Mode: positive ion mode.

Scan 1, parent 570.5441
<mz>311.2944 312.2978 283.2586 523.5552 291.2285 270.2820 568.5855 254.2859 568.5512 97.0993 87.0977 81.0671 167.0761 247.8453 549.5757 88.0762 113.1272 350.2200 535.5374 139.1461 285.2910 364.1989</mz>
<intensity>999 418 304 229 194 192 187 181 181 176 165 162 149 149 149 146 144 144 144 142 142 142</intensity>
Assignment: Tentative composition C35H72NO4+. Some main peaks are unassigned, so the spectrum may be mixed. Elutes at 620 s.

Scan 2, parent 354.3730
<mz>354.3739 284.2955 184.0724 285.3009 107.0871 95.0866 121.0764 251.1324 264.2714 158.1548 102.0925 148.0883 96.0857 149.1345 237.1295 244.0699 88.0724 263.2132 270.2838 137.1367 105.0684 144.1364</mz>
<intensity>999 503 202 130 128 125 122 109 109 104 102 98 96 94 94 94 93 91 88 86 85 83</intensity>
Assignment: Fragments with one fitting formula: 158.1548 C9H20NO+. Elutes at 622 s.

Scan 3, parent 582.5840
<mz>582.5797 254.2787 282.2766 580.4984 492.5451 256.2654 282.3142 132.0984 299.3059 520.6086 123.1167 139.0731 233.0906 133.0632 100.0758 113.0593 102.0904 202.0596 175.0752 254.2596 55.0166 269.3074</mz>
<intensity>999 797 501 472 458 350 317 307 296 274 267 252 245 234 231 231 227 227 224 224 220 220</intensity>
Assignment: Fragments with one fitting formula: 123.1167 C9H15+. Elutes at 665 s.

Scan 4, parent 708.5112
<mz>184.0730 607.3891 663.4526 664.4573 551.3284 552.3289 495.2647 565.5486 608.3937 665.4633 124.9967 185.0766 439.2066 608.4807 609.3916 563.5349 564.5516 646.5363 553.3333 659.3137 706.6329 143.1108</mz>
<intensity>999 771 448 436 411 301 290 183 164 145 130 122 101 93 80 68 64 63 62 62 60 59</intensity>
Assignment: Losses from the precursor: C2H7N to 663.4526. Elutes at 636 s.

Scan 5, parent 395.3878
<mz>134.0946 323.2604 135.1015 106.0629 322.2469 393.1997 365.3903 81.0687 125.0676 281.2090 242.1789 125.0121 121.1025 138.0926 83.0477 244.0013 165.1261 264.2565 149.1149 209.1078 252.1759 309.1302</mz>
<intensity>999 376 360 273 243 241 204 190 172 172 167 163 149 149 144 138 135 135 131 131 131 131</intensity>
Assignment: Fragments with one fitting formula: 135.1015 C6H15O3+. Elutes at 648 s.

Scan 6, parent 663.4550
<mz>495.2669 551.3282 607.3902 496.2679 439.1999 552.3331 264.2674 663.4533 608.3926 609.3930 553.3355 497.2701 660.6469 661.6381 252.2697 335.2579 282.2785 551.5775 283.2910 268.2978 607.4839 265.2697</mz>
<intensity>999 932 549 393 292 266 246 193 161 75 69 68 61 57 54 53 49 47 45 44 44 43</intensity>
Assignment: Likely Tris(2,4-di-tert-butylphenyl)phosphate, CC(C)(C)c1ccc(OP(=O)(Oc2ccc(C(C)(C)C)cc2C(C)(C)C)Oc2ccc(C(C)(C)C)cc2C(C)(C)C)c(C(C)(C)C)c1 (C42H63O4P, [M+H]+). Likely class: Organic phosphoric acids and derivatives. Elutes at 640 s.
Chance of each structure for C42H63O4P [M+H]+: Tris(2,4-di-tert-butylphenyl)phosphate, CC(C)(C)c1ccc(OP(=O)(Oc2ccc(C(C)(C)C)cc2C(C)(C)C)Oc2ccc(C(C)(C)C)cc2C(C)(C)C)c(C(C)(C)C)c1 0.81 | something else 0.19
Peak assignments: 663.4533: C42H64O4P+ (precursor) | 607.3902: C38H56O4P+ loss of C4H8 | 551.3282: C34H48O4P+ | 495.2669: C30H40O4P+ | 439.1999: C26H32O4P+

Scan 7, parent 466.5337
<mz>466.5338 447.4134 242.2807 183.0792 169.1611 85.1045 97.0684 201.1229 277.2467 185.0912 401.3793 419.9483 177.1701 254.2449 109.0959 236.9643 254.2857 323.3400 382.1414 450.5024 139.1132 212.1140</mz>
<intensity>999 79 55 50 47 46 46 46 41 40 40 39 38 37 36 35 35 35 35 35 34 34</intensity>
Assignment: Tentative composition C32H68N+. This scan alone may not settle the call. Elutes at 662 s.

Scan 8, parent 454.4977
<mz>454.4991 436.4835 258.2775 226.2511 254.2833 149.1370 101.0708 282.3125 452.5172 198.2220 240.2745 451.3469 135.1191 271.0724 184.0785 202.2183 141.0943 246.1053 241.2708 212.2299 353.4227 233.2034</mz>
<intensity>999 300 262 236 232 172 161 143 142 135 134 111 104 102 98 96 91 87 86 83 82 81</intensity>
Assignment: Tentative composition C30H64NO+. Elutes at 606 s.

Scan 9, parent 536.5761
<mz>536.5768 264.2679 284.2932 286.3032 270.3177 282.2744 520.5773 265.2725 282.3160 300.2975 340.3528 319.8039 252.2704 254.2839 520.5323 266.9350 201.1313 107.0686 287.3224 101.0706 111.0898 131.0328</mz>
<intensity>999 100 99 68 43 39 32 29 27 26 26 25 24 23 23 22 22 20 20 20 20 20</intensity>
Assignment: Tentative composition C36H74NO+. Elutes at 635 s.

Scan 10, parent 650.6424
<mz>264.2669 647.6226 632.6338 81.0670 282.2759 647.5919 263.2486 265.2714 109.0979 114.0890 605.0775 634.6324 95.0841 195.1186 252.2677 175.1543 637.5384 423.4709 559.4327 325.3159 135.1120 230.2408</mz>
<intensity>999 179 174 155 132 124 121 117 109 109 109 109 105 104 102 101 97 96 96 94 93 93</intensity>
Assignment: Probably Cer 42:1;O2, C42H83NO3, as [M+H]+. Elutes at 610 s.

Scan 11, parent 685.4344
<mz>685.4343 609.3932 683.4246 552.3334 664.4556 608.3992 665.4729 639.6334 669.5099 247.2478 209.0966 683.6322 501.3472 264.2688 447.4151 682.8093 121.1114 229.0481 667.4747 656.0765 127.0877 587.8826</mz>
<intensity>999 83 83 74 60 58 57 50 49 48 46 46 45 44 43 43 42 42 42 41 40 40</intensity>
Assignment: Ion formula C42H63NaO4P+; adduct and structure open. Another ion of the same compound would help confirm this. Elutes at 636 s.

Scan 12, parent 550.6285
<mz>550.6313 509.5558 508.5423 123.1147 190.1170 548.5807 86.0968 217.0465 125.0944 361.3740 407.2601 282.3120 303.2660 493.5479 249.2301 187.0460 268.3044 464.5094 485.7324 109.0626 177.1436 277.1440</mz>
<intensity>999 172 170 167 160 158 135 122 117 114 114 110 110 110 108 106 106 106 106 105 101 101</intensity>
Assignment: Tentative composition C38H80N+. Some main peaks are unassigned, so the spectrum may be mixed. Elutes at 579 s.

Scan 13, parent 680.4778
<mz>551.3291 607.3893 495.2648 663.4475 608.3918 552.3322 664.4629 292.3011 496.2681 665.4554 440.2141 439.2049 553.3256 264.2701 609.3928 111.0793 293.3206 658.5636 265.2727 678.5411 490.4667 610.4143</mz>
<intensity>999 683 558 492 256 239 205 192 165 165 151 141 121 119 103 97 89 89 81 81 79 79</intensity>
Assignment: Likely Tris(2,4-di-tert-butylphenyl)phosphate, CC(C)(C)c1ccc(OP(=O)(Oc2ccc(C(C)(C)C)cc2C(C)(C)C)Oc2ccc(C(C)(C)C)cc2C(C)(C)C)c(C(C)(C)C)c1 (C42H63O4P, [M+NH4]+). Likely class: Organic phosphoric acids and derivatives. This scan alone may not settle the call. Elutes at 637 s.
Chance of each structure for C42H63O4P [M+NH4]+: Tris(2,4-di-tert-butylphenyl)phosphate, CC(C)(C)c1ccc(OP(=O)(Oc2ccc(C(C)(C)C)cc2C(C)(C)C)Oc2ccc(C(C)(C)C)cc2C(C)(C)C)c(C(C)(C)C)c1 0.74 | something else 0.26
Peak assignments: 665.4554: C41H64NO4P+• | 664.4629: C42H65O4P+• | 607.3893: C38H56O4P+ loss of C4H11N | 551.3291: C34H48O4P+ | 495.2648: C30H40O4P+ | 439.2049: C26H32O4P+ | 293.3206: C21H41+ | 292.3011: C20H38N+ | 264.2701: C18H34N+ | 111.0793: C7H11O+

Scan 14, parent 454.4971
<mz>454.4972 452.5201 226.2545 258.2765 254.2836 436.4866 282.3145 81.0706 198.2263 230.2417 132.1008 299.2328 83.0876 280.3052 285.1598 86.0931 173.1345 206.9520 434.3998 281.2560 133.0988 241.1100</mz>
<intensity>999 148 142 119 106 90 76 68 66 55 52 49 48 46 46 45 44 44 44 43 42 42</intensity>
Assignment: Ion formula C30H64NO+; adduct and structure open. This scan alone may not settle the call. Elutes at 638 s.

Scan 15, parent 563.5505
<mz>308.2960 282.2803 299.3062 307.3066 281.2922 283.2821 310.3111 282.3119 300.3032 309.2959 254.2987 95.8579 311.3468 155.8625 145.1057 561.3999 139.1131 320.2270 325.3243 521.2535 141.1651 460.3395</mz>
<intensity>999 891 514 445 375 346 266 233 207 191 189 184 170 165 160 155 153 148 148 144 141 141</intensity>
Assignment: Tentative composition C36H71N2O2+. Some main peaks are unassigned, so the spectrum may be mixed. Elutes at 657 s.

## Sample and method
Mass spectrometer: maXis
Sample: run type: blank
Study: WinCF pH Experiments
